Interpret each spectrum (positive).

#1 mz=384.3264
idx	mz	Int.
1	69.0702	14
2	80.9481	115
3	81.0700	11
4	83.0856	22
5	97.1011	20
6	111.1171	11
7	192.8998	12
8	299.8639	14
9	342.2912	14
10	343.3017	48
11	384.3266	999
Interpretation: Ion formula probably C26H42NO+. This scan alone may not settle the call. Elutes at 5.9 min.

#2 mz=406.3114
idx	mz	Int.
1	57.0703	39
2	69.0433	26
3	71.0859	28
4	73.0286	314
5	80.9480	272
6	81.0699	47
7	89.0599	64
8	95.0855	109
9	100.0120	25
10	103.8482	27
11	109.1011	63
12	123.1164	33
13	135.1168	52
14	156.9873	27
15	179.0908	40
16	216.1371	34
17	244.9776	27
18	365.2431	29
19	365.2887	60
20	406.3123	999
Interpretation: By mass alone: 135.1168 C10H15+, 123.1164 C9H15+, 109.1011 C8H13+, 95.0855 C7H11+, 89.0599 C4H9O2+, 81.0699 C6H9+, 73.0286 C3H5O2+, 71.0859 C5H11+, 57.0703 C4H9+. Possible markers: 89.0599 (polyethylene glycol unit). No formula scored well. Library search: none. Elutes at 5.9 min.

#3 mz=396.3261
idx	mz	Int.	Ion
1	54.0431	19
2	57.0109	18
3	57.0704	22	C4H9+
4	69.0704	31	C5H9+
5	80.9480	21
6	81.0703	26	C6H9+
7	95.0856	38	C7H11+
8	97.1013	30	C7H13+
9	109.1013	43	C8H13+
10	111.1167	25	C8H15+
11	163.0055	21
12	164.1531	20
13	355.3046	32
14	396.3269	999	C27H42NO+ precursor
Interpretation: Likely formula C27H38O ([M+NH4]+, ion C27H42NO+). This scan alone may not settle the call. (p = 0.77). Elutes at 6.0 min.

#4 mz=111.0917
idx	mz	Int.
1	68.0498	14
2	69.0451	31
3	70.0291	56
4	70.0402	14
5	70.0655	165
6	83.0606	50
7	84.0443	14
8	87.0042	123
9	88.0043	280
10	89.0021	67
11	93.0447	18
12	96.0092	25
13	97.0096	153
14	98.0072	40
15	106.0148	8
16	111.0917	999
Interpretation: Composition C6H11N2+; not identified further. This scan alone may not settle the call. Elutes at 6.1 min.

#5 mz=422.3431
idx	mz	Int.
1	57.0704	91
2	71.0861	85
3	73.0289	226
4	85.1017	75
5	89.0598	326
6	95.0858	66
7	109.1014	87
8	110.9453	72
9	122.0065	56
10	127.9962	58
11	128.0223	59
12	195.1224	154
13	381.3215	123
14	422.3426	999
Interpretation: By mass alone: 109.1014 C8H13+, 95.0858 C7H11+, 89.0598 C4H9O2+, 85.1017 C6H13+, 73.0289 C3H5O2+, 71.0861 C5H11+, 57.0704 C4H9+. Possible markers: 89.0598 (polyethylene glycol unit). No formula scored well. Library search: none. Elutes at 6.1 min.

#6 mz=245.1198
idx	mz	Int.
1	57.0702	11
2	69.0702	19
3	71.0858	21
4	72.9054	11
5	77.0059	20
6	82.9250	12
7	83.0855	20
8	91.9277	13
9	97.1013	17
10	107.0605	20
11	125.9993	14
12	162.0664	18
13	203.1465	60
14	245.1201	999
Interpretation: By mass alone: 97.1013 C7H13+, 83.0855 C6H11+, 71.0858 C5H11+, 69.0702 C5H9+, 57.0702 C4H9+. No formula scored well. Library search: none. Elutes at 6.1 min.

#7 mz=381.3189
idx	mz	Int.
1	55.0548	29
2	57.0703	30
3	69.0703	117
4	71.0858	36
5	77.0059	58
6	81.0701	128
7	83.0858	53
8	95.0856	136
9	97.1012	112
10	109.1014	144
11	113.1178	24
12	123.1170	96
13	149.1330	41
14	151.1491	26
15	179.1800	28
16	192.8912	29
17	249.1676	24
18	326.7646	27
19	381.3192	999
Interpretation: By mass alone: 151.1491 C11H19+, 149.1330 C11H17+, 123.1170 C9H15+, 109.1014 C8H13+, 97.1012 C7H13+, 95.0856 C7H11+, 83.0858 C6H11+, 81.0701 C6H9+, 71.0858 C5H11+, 69.0703 C5H9+, 57.0703 C4H9+, 55.0548 C4H7+. Ranked ion formulas (unconfirmed): C24H45OS+ 0.45. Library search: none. Elutes at 6.1 min.

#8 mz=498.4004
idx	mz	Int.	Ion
1	57.0705	110	C4H9+
2	71.0862	119	C5H11+
3	71.9349	68
4	85.1017	113	C6H13+
5	87.0443	88	C4H7O2+
6	89.0598	999	C4H9O2+
7	117.0908	75	C6H13O2+
8	133.0861	601	C6H13O3+
9	177.1134	128
10	268.0422	80
11	274.8498	75
12	283.1308	80
13	364.4008	85
14	370.3364	81
15	390.2909	75
Interpretation: [M+NH4]+ of C25H52O8; a weak lead is CCCCCCCCCCCOCCOCCOCCOCCOCCOCCOCCO or something close to it. (p = 0.67). Elutes at 6.2 min.
Structure candidates for C25H52O8 [M+NH4]+, most likely first: 0.67 CCCCCCCCCCCOCCOCCOCCOCCOCCOCCOCCO | 0.33 none of these

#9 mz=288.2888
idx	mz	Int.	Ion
1	54.0232	30
2	57.0703	41	C4H9+
3	70.0655	39	C4H8N+
4	88.0756	64	C4H10NO+
5	106.0863	238	C4H12NO2+
6	236.8959	45
7	237.8936	79
8	255.7299	40
9	265.8882	77
10	288.2891	999	C17H38NO2+ precursor
Interpretation: Ion formula probably C17H38NO2+. (p = 0.78). Elutes at 6.2 min.
Structure candidates for C17H34O2 [M+NH4]+, most likely first: 0.30 Methyl hexadecanoate, CCCCCCCCCCCCCCCC(=O)OC | 0.12 FA 17:0, CCCCCCCCCCCCCCCCC(=O)O | 0.58 none of these

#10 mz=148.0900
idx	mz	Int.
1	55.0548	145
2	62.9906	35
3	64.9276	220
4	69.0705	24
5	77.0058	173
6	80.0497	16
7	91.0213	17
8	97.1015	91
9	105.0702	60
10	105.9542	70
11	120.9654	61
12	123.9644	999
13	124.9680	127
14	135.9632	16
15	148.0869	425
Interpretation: Likely inorganic or metal-containing ion. (p = 0.80). Elutes at 6.9 min.

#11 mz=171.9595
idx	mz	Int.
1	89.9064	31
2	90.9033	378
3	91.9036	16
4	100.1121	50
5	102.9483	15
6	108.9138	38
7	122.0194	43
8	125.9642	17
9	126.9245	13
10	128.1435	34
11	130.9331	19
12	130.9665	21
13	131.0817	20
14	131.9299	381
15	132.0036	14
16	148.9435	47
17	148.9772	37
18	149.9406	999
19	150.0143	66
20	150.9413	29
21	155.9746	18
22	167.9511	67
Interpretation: Likely inorganic or metal-containing ion. (p = 0.80). Elutes at 8.3 min.

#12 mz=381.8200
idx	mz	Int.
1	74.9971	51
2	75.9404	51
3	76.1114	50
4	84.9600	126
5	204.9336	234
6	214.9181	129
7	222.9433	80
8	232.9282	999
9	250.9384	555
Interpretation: Likely inorganic or metal-containing ion. (p = 0.65). Elutes at 8.4 min.

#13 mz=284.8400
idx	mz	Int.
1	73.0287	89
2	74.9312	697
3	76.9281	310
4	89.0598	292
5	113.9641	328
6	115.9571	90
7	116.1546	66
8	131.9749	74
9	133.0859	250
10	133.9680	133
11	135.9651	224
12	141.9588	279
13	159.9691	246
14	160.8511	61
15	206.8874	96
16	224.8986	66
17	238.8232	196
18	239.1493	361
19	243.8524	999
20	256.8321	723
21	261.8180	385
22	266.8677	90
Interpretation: Likely inorganic or metal-containing ion. (p = 0.80). Elutes at 8.6 min.

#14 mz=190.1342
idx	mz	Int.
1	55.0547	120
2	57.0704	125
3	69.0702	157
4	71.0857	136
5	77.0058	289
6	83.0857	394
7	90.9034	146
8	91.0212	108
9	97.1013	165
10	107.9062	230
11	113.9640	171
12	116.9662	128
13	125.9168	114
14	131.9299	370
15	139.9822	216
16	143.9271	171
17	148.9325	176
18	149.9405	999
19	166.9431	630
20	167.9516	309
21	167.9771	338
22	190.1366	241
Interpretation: Ion formula probably C10H21OS+. The selected precursor is its M+1 isotope peak. Elutes at 8.8 min.

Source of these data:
Source given for the study: environmental samples
Acquired on: Q Exactive
Preparation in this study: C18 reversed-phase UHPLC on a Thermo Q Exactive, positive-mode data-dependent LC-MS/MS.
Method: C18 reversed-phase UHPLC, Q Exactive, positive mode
Title: EMP 500 Metabolomics
Keywords: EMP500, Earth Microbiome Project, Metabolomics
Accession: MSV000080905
